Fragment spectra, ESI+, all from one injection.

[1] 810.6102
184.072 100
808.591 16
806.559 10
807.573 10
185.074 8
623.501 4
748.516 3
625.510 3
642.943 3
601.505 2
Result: Likely formula C46H84NO8P ([M+H]+, ion C46H85NO8P+). Likely class: Glycerophospholipids. This scan alone may not settle the call. Observed at 5.2 min.
Assigned peaks: 184.072 C5H15NO4P+ | 623.501 C34H72O7P+

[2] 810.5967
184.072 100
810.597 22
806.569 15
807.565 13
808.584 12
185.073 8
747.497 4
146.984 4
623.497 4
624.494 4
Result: Likely formula C46H84NO8P ([M+H]+, ion C46H85NO8P+). Likely class: Glycerophospholipids. This scan alone may not settle the call. Observed at 5.2 min.
Assigned peaks: 146.984 C4H4O4P+ | 184.072 C5H15NO4P+ | 623.497 C34H72O7P+ | 810.597 precursor

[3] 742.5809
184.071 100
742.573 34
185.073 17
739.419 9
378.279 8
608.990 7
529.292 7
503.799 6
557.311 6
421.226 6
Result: Tentatively the lipid PC O-34:3 (C42H80NO7P, [M+H]+). This scan alone may not settle the call. Observed at 5.2 min.
Assigned peaks: 184.071 C5H15NO4P+ | 742.573 precursor

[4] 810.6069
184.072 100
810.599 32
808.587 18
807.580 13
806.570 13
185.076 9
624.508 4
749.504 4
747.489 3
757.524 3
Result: Likely formula C46H84NO8P ([M+H]+, ion C46H85NO8P+). Likely class: Glycerophospholipids. Observed at 5.3 min.
Assigned peaks: 184.072 C5H15NO4P+ | 624.508 C37H71NO4P+ | 810.599 precursor

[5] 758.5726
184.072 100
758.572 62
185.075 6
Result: Tentatively the lipid PC 34:2 (C42H80NO8P, [M+H]+). Observed at 5.3 min.
Assigned peaks: 184.072 C5H15NO4P+ | 758.572 precursor

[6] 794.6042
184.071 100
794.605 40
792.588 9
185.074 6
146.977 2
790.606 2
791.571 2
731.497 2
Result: Tentative composition C46H85NO7P+. Likely class: Glycerophospholipids. Observed at 5.3 min.
Assigned peaks: 184.071 C5H15NO4P+ | 794.605 precursor

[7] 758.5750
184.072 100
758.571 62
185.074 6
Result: Tentatively the lipid PC 34:2 (C42H80NO8P, [M+H]+). Observed at 5.4 min.
Assigned peaks: 184.072 C5H15NO4P+ | 758.571 precursor

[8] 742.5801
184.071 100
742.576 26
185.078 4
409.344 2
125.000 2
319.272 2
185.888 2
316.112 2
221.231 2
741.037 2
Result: Tentative composition C42H81NO7P+. Likely class: Glycerophospholipids. Observed at 5.4 min.

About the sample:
Organism: Homo sapiens
MS platform: maXis
Preparation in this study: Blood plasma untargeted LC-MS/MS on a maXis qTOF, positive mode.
Clinical group: before antibiotics
Time: 480 min after dosing
Method: LC-MS/MS positive mode maXis
Material: blood plasma
Treatment: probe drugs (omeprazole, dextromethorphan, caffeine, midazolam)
Title: INN - Drug Metabolism Blood
Accession: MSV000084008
